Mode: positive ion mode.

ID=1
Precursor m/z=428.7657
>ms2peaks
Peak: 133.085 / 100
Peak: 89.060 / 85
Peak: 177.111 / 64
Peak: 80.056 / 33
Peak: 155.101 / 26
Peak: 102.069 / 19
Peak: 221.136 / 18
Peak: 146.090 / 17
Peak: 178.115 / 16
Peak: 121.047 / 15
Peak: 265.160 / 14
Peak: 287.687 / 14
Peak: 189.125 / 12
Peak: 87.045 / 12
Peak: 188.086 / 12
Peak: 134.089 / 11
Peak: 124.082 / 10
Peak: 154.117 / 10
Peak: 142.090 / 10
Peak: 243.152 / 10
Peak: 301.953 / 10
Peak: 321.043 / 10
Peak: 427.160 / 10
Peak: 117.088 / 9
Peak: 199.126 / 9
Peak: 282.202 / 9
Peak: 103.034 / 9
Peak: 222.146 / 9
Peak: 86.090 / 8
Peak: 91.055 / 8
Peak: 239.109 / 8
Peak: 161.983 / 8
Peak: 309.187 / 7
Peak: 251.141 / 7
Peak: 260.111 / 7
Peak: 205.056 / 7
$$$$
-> Small ions: 89.060 C4H9O2+, 87.045 C4H7O2+. Commonly read as 89.060 (polyethylene glycol unit), though other structures fit. Observed at 3.3 min.

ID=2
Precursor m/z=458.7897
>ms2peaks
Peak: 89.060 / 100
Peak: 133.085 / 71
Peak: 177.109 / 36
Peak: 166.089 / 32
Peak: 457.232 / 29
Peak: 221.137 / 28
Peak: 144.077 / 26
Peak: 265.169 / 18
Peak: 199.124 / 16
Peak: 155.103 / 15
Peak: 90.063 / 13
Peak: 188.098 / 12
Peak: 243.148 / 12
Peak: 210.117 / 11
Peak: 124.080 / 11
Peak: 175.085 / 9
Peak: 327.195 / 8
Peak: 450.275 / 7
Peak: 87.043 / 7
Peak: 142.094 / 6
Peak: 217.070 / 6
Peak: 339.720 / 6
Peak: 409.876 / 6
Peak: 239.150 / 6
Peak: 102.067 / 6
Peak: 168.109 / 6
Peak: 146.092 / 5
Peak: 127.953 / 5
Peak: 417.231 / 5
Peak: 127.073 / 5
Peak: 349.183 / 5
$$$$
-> Small ions: 146.092 C5H12N3O2+, 89.060 C4H9O2+, 87.043 C4H7O2+. Commonly read as 89.060 (polyethylene glycol unit), though other structures fit. Observed at 3.4 min.

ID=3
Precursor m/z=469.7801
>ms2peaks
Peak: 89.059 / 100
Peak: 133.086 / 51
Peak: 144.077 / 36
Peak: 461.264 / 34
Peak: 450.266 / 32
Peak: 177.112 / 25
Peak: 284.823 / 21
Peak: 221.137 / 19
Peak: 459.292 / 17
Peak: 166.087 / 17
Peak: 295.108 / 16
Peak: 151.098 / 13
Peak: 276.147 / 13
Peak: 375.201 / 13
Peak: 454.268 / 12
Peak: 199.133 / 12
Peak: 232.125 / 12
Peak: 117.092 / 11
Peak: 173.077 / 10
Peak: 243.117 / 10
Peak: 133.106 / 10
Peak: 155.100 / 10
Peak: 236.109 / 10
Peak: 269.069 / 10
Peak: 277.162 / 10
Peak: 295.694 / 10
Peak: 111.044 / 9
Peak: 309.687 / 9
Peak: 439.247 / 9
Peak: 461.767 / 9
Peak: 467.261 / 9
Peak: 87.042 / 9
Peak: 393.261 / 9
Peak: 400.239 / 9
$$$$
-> Small ions: 166.087 C9H12NO2+, 117.092 C6H13O2+, 111.044 C6H7O2+, 89.059 C4H9O2+. Commonly read as 89.059 (polyethylene glycol unit), though other structures fit. Observed at 3.4 min.

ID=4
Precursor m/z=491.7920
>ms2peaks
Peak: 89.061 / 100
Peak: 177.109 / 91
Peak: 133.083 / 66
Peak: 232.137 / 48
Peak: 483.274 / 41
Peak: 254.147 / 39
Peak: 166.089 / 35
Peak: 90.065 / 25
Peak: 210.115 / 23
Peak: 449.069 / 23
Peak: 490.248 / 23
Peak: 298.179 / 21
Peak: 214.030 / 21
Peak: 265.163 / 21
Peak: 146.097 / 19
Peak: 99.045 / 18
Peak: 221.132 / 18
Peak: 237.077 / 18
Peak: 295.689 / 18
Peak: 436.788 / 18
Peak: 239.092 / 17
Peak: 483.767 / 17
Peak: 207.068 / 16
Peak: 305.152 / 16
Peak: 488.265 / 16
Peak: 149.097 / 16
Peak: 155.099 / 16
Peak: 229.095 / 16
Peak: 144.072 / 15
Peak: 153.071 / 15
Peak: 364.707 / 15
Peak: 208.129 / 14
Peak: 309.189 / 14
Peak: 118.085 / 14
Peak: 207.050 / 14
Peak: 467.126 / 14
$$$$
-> Small ions: 149.097 C10H13O+, 146.097 C10H12N+. Observed at 3.4 min.

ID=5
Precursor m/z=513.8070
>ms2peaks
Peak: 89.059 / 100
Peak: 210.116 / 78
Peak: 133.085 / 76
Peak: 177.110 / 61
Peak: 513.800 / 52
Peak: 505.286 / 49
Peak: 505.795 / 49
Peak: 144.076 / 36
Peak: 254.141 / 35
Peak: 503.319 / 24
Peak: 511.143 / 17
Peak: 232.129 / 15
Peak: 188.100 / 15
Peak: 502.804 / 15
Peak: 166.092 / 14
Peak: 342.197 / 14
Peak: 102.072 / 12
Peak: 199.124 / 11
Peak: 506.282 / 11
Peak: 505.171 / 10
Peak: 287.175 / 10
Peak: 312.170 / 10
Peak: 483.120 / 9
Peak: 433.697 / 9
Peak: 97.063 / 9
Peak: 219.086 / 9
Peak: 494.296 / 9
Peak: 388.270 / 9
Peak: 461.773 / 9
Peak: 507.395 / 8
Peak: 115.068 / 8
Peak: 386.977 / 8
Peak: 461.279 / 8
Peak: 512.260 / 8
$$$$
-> Small ions: 144.076 C5H10N3O2+, 89.059 C4H9O2+. Commonly read as 89.059 (polyethylene glycol unit), though other structures fit. Observed at 3.4 min.

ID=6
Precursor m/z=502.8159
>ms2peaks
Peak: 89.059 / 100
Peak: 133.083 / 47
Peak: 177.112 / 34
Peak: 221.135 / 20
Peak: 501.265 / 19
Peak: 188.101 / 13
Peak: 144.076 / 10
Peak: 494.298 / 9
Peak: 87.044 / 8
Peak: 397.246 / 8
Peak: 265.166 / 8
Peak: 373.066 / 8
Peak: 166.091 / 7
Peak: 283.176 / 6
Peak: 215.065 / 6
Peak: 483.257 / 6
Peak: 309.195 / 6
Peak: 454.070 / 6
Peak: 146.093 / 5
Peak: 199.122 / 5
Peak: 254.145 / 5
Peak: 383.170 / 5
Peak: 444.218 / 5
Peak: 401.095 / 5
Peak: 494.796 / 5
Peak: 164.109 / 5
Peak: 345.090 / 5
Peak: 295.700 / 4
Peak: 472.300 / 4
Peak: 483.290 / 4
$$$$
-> Small ions: 144.076 C5H10N3O2+, 89.059 C4H9O2+, 87.044 C4H7O2+. Commonly read as 89.059 (polyethylene glycol unit), though other structures fit. Observed at 3.4 min.

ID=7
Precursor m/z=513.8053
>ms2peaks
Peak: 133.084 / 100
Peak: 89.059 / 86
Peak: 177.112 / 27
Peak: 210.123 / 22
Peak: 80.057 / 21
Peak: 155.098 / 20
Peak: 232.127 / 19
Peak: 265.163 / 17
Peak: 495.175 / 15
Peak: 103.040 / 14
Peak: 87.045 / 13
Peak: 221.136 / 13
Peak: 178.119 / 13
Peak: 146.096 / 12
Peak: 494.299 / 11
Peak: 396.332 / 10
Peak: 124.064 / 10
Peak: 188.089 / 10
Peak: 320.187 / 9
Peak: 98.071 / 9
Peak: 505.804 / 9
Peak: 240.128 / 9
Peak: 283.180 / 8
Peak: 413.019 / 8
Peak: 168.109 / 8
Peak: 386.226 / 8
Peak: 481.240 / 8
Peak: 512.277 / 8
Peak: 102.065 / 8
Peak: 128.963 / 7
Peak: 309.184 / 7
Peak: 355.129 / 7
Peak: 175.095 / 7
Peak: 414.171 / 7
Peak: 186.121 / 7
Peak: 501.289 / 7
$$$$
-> Small ions: 146.096 C10H12N+, 98.071 C4H8N3+, 89.059 C4H9O2+, 87.045 C4H7O2+. Commonly read as 89.059 (polyethylene glycol unit), though other structures fit. Observed at 3.5 min.

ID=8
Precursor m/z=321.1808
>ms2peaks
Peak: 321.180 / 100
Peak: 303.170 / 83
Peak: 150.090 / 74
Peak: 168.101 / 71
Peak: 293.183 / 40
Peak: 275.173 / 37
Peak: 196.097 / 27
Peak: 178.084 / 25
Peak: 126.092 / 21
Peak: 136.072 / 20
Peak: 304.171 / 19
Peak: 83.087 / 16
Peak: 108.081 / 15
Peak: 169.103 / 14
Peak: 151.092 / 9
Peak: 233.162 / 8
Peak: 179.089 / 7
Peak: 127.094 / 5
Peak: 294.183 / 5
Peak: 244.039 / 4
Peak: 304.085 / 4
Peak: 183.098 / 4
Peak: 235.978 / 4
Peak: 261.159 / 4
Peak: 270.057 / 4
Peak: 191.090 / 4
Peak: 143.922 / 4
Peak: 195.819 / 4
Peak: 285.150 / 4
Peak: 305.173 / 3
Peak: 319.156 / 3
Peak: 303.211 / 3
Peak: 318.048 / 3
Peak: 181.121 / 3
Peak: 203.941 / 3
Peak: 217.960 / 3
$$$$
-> Ion C17H25N2O4+, likely [M+H]+ of C17H24N2O4; structure open. Estimated probability 0.89. Observed at 3.5 min.
Peak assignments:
  321.180 = C17H25N2O4+ (precursor)
  303.170 = C17H23N2O3+ loss of H2O
  275.173 = C16H23N2O2+ loss of CH2O2
  261.159 = C15H21N2O2+ loss of C2H4O2
  196.097 = C10H14NO3+
  168.101 = C9H14NO2+
  150.090 = C9H12NO+
  126.092 = C7H12NO+
  108.081 = C7H10N+

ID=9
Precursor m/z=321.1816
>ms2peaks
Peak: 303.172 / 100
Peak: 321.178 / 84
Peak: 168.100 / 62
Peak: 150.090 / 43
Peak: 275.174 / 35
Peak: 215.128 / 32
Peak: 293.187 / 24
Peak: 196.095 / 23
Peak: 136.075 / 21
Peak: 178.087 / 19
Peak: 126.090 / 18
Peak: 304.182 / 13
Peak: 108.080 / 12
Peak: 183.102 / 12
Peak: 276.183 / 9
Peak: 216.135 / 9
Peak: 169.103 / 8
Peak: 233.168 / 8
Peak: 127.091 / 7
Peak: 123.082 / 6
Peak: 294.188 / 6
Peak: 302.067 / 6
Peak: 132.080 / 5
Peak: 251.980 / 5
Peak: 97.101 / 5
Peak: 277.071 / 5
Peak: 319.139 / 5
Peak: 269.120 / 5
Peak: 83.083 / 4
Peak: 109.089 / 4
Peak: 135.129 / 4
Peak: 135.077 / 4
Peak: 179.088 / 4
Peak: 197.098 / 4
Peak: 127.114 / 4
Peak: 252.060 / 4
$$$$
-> Ion C17H25N2O4+, likely [M+H]+ of C17H24N2O4; structure open. Observed at 3.5 min.

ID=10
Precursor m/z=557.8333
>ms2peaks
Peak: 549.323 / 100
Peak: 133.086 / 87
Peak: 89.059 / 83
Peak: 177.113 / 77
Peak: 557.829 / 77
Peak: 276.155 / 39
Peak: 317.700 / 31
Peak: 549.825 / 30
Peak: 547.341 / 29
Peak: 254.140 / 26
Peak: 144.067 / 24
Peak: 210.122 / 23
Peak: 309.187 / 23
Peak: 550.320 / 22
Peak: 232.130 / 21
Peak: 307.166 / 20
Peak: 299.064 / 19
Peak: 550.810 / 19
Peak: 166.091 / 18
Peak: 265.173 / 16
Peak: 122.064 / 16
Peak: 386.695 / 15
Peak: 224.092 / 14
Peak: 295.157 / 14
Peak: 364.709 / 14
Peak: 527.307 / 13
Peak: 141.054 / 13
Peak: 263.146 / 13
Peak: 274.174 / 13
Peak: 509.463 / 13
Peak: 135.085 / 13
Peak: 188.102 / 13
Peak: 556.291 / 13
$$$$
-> Small ions: 133.086 C6H13O3+, 89.059 C4H9O2+. Commonly read as 133.086 (polyethylene glycol unit), 89.059 (polyethylene glycol unit), though other structures fit. Observed at 3.5 min.

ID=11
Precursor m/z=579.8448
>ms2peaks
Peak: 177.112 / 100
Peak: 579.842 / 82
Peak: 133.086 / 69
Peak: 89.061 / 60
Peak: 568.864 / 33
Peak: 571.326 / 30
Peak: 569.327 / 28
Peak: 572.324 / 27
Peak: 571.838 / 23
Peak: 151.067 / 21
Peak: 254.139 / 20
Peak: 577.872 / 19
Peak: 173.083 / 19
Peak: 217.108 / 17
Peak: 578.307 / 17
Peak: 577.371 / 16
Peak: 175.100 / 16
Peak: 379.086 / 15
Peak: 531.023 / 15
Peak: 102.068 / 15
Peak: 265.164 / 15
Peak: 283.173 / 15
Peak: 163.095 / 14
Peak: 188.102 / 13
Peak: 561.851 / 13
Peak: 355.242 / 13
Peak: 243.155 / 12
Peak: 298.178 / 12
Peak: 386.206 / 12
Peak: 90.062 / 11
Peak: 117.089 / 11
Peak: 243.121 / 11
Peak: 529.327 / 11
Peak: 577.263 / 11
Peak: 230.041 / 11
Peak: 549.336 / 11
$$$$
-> Small ions: 133.086 C6H13O3+, 89.061 C4H9O2+. Commonly read as 133.086 (polyethylene glycol unit), 89.061 (polyethylene glycol unit), though other structures fit. Observed at 3.6 min.

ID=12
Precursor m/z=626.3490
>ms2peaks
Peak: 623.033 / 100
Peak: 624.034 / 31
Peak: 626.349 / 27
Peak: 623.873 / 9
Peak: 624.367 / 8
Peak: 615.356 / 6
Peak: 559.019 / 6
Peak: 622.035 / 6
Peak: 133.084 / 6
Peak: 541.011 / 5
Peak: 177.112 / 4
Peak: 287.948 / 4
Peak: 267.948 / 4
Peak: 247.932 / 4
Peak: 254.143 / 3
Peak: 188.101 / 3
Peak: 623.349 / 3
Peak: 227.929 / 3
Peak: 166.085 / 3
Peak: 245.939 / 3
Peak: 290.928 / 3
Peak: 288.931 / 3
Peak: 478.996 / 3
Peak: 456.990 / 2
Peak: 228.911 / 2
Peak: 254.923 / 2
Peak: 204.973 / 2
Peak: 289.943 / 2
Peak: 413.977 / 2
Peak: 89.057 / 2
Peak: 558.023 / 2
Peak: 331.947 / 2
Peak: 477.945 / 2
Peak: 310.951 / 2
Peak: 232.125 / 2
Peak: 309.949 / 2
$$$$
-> Best ion formula, uncertain: C30H53NNaO11+. Another ion of the same compound would help confirm this. Some main peaks are unassigned, so the spectrum may be mixed. Observed at 3.6 min.

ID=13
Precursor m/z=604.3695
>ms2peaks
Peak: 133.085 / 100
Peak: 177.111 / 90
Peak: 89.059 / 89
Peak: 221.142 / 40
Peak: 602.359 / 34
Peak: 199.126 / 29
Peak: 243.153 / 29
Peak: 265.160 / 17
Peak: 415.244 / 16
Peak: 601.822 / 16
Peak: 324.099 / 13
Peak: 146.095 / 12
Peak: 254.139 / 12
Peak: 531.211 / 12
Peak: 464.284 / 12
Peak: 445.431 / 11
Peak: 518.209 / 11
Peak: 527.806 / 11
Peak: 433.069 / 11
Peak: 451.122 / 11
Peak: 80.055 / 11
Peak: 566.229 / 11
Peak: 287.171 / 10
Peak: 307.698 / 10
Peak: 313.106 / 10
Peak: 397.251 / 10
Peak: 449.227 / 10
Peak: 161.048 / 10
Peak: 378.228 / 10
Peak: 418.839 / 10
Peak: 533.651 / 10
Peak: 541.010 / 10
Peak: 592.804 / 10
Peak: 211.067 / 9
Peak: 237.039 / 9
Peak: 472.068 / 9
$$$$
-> Best ion formula, uncertain: C30H54NO11+. Estimated probability 0.83. Observed at 3.6 min.
Peak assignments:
  464.284 = C22H42NO9+
  449.227 = C20H35NO10+•
  324.099 = C19H16O5+•
  313.106 = C18H17O5+
  254.139 = C13H20NO4+
  237.039 = C11H9O6+
  221.142 = C13H19NO2+•
  177.111 = C8H17O4+
  133.085 = C6H13O3+
  89.059 = C4H9O2+

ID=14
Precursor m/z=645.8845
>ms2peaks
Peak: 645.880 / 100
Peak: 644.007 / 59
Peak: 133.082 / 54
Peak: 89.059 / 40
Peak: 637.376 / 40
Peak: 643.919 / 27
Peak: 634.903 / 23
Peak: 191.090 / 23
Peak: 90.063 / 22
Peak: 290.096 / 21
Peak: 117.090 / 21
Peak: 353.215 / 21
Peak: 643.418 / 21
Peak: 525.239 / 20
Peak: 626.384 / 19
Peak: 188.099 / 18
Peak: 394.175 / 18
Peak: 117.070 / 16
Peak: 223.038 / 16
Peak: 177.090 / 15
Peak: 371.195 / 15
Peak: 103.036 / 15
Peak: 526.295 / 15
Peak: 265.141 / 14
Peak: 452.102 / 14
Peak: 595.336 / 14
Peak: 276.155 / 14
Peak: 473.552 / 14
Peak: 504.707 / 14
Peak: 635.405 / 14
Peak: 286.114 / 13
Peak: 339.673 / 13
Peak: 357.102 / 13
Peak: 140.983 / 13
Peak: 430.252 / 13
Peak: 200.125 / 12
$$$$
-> Small ions: 117.070 C9H9+, 89.059 C4H9O2+. Commonly read as 89.059 (polyethylene glycol unit), though other structures fit. Observed at 3.7 min.

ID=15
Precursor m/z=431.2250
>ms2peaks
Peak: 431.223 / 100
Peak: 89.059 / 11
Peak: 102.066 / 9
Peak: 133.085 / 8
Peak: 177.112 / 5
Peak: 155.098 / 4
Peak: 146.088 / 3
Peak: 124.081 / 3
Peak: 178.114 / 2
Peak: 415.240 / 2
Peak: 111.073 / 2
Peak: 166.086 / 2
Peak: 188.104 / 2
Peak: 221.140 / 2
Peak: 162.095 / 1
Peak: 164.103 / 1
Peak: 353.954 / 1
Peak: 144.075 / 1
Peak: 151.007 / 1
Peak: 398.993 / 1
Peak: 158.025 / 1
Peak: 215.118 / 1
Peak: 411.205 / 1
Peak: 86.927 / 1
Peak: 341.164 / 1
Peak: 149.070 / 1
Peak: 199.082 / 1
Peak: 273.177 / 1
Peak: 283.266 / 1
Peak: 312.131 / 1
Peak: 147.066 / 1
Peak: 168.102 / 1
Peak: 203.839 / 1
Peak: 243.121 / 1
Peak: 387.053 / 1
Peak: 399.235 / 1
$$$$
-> Ion C19H36NaO9+, likely [M+Na]+ of C19H36O9; structure open. Another ion of the same compound would help confirm this. Estimated probability 0.87. Observed at 3.7 min.
Peak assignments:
  431.223 = C19H36NaO9+ (precursor)
  243.121 = C10H20NaO5+
  177.112 = C8H17O4+
  147.066 = C6H11O4+
  133.085 = C6H13O3+
  89.059 = C4H9O2+

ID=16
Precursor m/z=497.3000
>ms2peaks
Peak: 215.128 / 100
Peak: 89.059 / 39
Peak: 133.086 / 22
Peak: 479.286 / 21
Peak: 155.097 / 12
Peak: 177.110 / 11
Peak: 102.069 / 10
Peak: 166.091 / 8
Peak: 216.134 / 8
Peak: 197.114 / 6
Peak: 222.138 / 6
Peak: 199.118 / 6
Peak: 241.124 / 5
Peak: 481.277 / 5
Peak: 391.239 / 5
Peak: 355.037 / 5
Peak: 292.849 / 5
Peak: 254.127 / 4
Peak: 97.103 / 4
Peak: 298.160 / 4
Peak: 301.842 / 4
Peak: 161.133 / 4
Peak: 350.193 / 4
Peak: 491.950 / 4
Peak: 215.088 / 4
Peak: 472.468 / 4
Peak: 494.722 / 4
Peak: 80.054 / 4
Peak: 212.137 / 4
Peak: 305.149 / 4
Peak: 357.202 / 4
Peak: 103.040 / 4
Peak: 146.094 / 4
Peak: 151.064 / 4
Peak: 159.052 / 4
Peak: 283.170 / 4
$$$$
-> Small ions: 133.086 C6H13O3+, 89.059 C4H9O2+. Commonly read as 133.086 (polyethylene glycol unit), 89.059 (polyethylene glycol unit), though other structures fit. Observed at 3.8 min.

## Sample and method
Organism or sample type: Homo sapiens
Acquired on: maXis
Study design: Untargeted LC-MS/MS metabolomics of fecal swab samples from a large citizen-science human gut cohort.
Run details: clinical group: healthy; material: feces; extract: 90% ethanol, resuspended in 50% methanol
Title: AmericanGut3K dataset
